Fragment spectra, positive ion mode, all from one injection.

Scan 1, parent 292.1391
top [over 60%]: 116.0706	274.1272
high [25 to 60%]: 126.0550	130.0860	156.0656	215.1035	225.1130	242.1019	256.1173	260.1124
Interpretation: C12H22NO7+; most likely C12H21NO7 as [M+H]+. No structure assigned. Confidence 0.83. Observed at 1.1 min.
Peaks:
116.0706 C5H10NO2+
126.0550 C6H8NO2+
130.0860 C6H12NO2+
156.0656 C7H10NO3+
242.1019 C11H16NO5+
256.1173 C12H18NO5+
260.1124 C11H18NO6+

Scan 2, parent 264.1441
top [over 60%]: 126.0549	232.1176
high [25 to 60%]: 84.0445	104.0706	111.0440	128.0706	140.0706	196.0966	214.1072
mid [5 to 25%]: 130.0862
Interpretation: Tentative composition C11H22NO6+. Confidence 0.75. Observed at 1.3 min.
Peaks:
84.0445 C4H6NO+
104.0706 C4H10NO2+
111.0440 C6H7O2+
126.0549 C6H8NO2+
128.0706 C6H10NO2+
130.0862 C6H12NO2+
140.0706 C7H10NO2+
196.0966 C10H14NO3+
214.1072 C10H16NO4+
232.1176 C10H18NO5+

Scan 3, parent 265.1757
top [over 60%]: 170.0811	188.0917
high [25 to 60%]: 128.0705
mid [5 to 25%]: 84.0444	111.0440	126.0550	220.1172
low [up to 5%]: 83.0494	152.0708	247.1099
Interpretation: C11H25N2O5+; most likely C11H21NO5 as [M+NH4]+. No structure assigned. Confidence 0.84. Observed at 1.5 min.
Peaks:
83.0494 C5H7O+
84.0444 C4H6NO+
111.0440 C6H7O2+
126.0550 C6H8NO2+
128.0705 C6H10NO2+
170.0811 C8H12NO3+
188.0917 C8H14NO4+
220.1172 C9H18NO5+

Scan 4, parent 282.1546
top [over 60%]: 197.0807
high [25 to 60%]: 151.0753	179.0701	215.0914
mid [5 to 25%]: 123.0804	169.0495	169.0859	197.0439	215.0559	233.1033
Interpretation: Tentative composition C11H24NO7+. Confidence 0.76. Observed at 1.5 min.
Peaks:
123.0804 C8H11O+
151.0753 C9H11O2+
169.0495 C8H9O4+
169.0859 C9H13O3+
179.0701 C10H11O3+
197.0807 C10H13O4+
215.0914 C10H15O5+

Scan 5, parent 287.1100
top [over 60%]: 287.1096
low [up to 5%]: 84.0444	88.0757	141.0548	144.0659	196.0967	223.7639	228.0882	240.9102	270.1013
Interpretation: Tentative composition C11H20NaO7+. Another ion of the same compound would help confirm this. Observed at 1.6 min.

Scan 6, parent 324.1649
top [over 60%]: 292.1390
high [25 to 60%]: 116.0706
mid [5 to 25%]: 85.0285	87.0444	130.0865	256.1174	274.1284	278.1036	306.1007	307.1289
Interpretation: C13H26NO8+; most likely C13H25NO8 as [M+H]+. No structure assigned. This scan alone may not settle the call. Confidence 0.88. Observed at 1.6 min.
Peaks:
85.0285 C4H5O2+
87.0444 C4H7O2+
116.0706 C5H10NO2+
130.0865 C6H12NO2+
256.1174 C12H18NO5+
274.1284 C12H20NO6+
292.1390 C12H22NO7+

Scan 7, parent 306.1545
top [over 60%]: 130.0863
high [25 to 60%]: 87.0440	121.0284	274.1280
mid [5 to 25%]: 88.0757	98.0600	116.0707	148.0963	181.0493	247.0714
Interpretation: Tentative composition C13H24NO7+. Confidence 0.52. Observed at 2.0 min.
Peaks:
87.0440 C4H7O2+
88.0757 C4H10NO+
98.0600 C5H8NO+
116.0707 C5H10NO2+
121.0284 C7H5O2+
130.0863 C6H12NO2+
148.0963 C6H14NO3+
274.1280 C12H20NO6+

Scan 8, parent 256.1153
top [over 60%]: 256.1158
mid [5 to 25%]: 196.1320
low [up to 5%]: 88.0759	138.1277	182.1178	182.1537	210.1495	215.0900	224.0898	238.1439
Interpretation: C10H19NNaO5+; most likely C10H19NO5 as [M+Na]+. No structure assigned. Another ion of the same compound would help confirm this. Confidence 0.82. Observed at 2.3 min.
Peaks:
88.0759 C4H10NO+
138.1277 C9H16N+
182.1178 C10H16NO2+
224.0898 C9H15NNaO4+
256.1158 C10H19NNaO5+ precursor

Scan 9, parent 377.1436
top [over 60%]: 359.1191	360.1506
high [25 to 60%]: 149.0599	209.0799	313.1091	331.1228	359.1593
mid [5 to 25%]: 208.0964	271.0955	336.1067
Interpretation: No confident match or formula. Observed at 2.8 min.

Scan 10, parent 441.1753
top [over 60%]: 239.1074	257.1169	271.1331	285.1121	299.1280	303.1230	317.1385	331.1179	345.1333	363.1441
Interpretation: C21H29O10+; most likely C21H28O10 as [M+H]+. No structure assigned. Confidence 0.89. Observed at 6.0 min.
Peaks:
239.1074 C16H15O2+
257.1169 C16H17O3+
271.1331 C17H19O3+
299.1280 C18H19O4+
303.1230 C17H19O5+
317.1385 C18H21O5+
331.1179 C18H19O6+
345.1333 C19H21O6+
363.1441 C19H23O7+

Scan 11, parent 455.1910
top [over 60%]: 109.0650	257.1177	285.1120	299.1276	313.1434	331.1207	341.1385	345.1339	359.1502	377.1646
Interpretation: Tentative composition C22H31O10+. Confidence 0.77. Observed at 6.1 min.
Peaks:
109.0650 C7H9O+
257.1177 C16H17O3+
313.1434 C19H21O4+
341.1385 C20H21O5+
345.1339 C19H21O6+

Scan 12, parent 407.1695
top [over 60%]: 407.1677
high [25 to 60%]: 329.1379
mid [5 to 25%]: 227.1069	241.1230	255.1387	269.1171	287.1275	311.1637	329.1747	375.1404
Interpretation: Tentatively Ailantinol A, COC(=O)C(C)C1CC(=O)OC2CC3C(C)=CC(=O)C(O)C3(C)C3C(=O)OCC213 or a related isomer (C21H26O8, [M+H]+). Confidence 0.50. Observed at 7.8 min.
Peaks:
227.1069 C15H15O2+
241.1230 C16H17O2+
255.1387 C17H19O2+
269.1171 C17H17O3+
287.1275 C17H19O4+
311.1637 C20H23O3+
329.1379 C19H21O5+
329.1747 C20H25O4+
407.1677 C21H27O8+ precursor

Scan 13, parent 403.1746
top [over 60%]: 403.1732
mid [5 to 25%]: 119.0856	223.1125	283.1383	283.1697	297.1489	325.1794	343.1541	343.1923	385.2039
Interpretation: Composition C22H27O7+; not identified further. Possibly formed in the source. Confidence 0.96. Observed at 8.7 min.
Peaks:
119.0856 C9H11+
223.1125 C16H15O+
283.1697 C19H23O2+
297.1489 C19H21O3+
325.1794 C21H25O3+
343.1541 C20H23O5+
403.1732 C22H27O7+ precursor

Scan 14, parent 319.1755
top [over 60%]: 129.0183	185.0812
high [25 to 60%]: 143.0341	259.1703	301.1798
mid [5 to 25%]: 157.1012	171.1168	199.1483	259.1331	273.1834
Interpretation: C15H27O7+; most likely C15H26O7 as [M+H]+. No structure assigned. Confidence 0.74. Observed at 9.8 min.
Peaks:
129.0183 C5H5O4+
143.0341 C6H7O4+
157.1012 C12H13+
171.1168 C13H15+
185.0812 C9H13O4+

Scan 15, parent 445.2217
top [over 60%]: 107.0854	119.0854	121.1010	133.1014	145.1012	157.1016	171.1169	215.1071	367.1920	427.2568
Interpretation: Tentative composition C25H33O7+. Confidence 0.87. Observed at 9.8 min.
Peaks:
107.0854 C8H11+
119.0854 C9H11+
121.1010 C9H13+
133.1014 C10H13+
145.1012 C11H13+
157.1016 C12H13+
171.1169 C13H15+
215.1071 C14H15O2+

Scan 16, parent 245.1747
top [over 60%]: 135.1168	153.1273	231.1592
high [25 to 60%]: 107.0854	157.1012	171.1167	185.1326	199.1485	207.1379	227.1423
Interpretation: C13H25O4+; most likely C13H24O4 as [M+H]+. No structure assigned. Confidence 0.90. Observed at 10.2 min.
Candidates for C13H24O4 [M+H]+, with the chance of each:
Dimethyl undecanedioate, COC(=O)CCCCCCCCCC(=O)OC, p=14%
12-methoxy-12-oxododecanoic acid, COC(=O)CCCCCCCCCCC(=O)O, p=4%
none of these, p=82%
Peaks:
107.0854 C8H11+
135.1168 C10H15+
153.1273 C10H17O+
157.1012 C12H13+
231.1592 C12H23O4+

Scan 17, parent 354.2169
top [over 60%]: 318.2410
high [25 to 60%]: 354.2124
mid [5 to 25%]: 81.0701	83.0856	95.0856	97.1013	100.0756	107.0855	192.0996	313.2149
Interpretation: Losses from the precursor: HCl to 318.2410. By mass alone: 107.0855 C8H11+, 100.0756 C5H10NO+, 97.1013 C7H13+, 95.0856 C7H11+, 83.0856 C6H11+, 81.0701 C6H9+. Observed at 10.5 min.

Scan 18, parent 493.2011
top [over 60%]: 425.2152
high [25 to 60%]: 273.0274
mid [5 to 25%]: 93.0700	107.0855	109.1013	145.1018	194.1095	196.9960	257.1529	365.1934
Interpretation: By mass alone: 109.1013 C8H13+, 107.0855 C8H11+, 93.0700 C7H9+. Observed at 10.8 min.

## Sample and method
Source given for the study: environmental samples
Mass spectrometer: Q Exactive
Method: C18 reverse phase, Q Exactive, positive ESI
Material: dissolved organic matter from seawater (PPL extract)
Extract: solid phase extraction (PPL), methanol
Data set: Lab ETNP 2017 and 2018
Repository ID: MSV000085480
